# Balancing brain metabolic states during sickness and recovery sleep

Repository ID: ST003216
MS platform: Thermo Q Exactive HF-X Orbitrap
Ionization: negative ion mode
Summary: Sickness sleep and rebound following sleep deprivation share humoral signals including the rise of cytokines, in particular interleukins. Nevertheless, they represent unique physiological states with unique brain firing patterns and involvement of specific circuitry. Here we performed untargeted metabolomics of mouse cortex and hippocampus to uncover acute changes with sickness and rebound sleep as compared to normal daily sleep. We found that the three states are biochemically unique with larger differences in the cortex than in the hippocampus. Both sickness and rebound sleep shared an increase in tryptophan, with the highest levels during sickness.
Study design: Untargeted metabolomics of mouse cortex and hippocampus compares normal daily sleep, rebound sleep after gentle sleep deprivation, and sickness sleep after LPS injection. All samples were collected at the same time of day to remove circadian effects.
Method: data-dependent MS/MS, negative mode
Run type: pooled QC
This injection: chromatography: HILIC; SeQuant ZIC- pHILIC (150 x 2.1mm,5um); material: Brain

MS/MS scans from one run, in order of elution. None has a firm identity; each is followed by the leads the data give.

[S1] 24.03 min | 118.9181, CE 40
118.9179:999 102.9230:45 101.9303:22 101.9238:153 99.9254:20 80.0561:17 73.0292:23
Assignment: Reads as inorganic or metal-containing ion. (p = 0.80) The spectrum may be mixed.

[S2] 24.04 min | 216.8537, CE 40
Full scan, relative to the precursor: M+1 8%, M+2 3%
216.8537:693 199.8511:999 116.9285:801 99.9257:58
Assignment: Reads as inorganic or metal-containing ion. (p = 0.80)

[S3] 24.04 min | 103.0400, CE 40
103.0400:853[C4H7O3- precursor] 78.4712:246 66.6113:249 57.0343:999[C3H5O- (loss of CH2O2)]
Assignment: Composition C4H7O3-; not identified further. This scan alone may not settle the call. (p = 0.98)

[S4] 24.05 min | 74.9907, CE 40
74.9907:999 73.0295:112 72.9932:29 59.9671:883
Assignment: Likely formula C2H4OS ([M-H]-, ion C2H3OS-). (p = 0.88) The spectrum may be mixed.
Possible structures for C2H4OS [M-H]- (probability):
- Thioacetic acid, CC(=O)S, p=55%
- something else, p=45%

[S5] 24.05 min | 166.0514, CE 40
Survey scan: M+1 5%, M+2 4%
166.0542:999[C5H12NO3S- precursor] 80.9651:34[HO3S- (loss of C5H11N)] 79.9573:521 68.9957:26
Assignment: Likely formula C5H13NO3S ([M-H]-, ion C5H12NO3S-). Likely class: Organic sulfonic acids and derivatives. (p = 0.82).
Possible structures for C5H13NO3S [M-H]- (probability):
- 5-aminopentane-1-sulfonic acid, NCCCCCS(=O)(=O)O, p=5%
- 2-(propylamino)ethanesulfonic acid, CCCNCCS(=O)(=O)O, p=5%
- 2-methyl-1-(methylamino)propane-1-sulfonic acid, CNC(C(C)C)S(=O)(=O)O, p=4%
- 3-amino-2-methylbutane-2-sulfonic acid, CC(N)C(C)(C)S(=O)(=O)O, p=4%
- something else, p=82%

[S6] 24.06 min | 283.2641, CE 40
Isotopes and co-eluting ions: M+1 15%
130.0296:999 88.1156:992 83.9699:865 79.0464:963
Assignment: Composition C18H35O2-; not identified further. Much of the strong signal is not assigned to this ion.

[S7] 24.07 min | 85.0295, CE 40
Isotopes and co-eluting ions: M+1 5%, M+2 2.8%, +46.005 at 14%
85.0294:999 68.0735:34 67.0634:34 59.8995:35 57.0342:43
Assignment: Likely formula C4H6O2 ([M-H]-, ion C4H5O2-).

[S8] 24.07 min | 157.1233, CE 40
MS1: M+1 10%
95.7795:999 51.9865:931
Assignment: Composition C9H17O2-; not identified further. This scan alone may not settle the call. Much of the strong signal is not assigned to this ion.

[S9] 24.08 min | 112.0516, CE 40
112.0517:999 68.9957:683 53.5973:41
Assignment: Composition C4H6N3O-; not identified further. This scan alone may not settle the call.

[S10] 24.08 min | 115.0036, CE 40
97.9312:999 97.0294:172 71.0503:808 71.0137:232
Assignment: Composition C4H3O4-; not identified further. The spectrum may be mixed.

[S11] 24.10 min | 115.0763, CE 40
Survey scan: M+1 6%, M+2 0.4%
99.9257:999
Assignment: Tentative composition C6H11O2-. Much of the strong signal is not assigned to this ion.

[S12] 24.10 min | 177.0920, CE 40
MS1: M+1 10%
177.0922:999[C11H13O2- precursor] 155.9413:65 149.0972:236[C10H13O- (loss of CO)] 133.0663:63[C9H9O- (loss of C2H4O)]
Assignment: Likely formula C11H14O2 ([M-H]-, ion C11H13O2-). (p = 0.89).
Possible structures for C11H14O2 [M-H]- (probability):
- 2-hydroxy-6-methyl-3-propan-2-ylbenzaldehyde, Cc1ccc(C(C)C)c(O)c1C=O, p=15%
- something else, p=85%

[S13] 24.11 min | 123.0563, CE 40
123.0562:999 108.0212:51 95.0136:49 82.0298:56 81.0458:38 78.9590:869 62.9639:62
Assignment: Likely formula C6H8N2O ([M-H]-, ion C6H7N2O-). The spectrum may be mixed.

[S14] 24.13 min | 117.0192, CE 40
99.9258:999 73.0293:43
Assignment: Composition C4H5O4-; not identified further. The spectrum may be mixed.

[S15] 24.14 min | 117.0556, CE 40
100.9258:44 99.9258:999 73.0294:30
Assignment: Composition C5H9O3-; not identified further. This ion alone may not settle the call. The spectrum may be mixed.

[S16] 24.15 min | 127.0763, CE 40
127.0767:999[C7H11O2- precursor] 85.0294:131[C4H5O2- (loss of C3H6)] 83.0498:158[C5H7O- (loss of C2H4O)] 61.0409:106
Assignment: Likely formula C7H12O2 ([M-H]-, ion C7H11O2-). (p = 0.84) The spectrum may be mixed.
Possible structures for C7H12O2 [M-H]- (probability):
- 2-heptenoic acid, CCCCC=CC(=O)O, p=18%
- Cyclohexanecarboxylic acid, O=C(O)C1CCCCC1, p=15%
- 3-Methyl-2-hexenoic acid, CCCC(C)=CC(=O)O, p=6%
- something else, p=61%

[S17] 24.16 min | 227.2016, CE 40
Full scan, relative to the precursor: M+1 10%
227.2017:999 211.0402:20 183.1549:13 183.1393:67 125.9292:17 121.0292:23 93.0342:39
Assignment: Likely formula C14H28O2 ([M-H]-, ion C14H27O2-).

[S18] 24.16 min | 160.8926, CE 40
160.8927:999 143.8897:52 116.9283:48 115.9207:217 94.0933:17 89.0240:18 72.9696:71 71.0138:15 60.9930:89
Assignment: Reads as inorganic or metal-containing ion. (p = 0.80) The spectrum may be mixed.

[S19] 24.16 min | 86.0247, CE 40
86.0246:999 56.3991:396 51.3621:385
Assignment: Composition C3H4NO2-; not identified further. This scan alone may not settle the call. The spectrum may be mixed.

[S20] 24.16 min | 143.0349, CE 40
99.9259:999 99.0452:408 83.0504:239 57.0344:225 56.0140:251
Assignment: Composition C6H7O4-; not identified further. The spectrum may be mixed.

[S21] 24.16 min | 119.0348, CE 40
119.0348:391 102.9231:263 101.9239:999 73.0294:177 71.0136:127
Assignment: Composition C4H7O4-; not identified further. This ion alone may not settle the call. The spectrum may be mixed.

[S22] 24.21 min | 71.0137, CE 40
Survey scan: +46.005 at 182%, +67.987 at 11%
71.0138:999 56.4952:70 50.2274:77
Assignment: Tentative composition C3H3O2-. This ion alone may not settle the call.
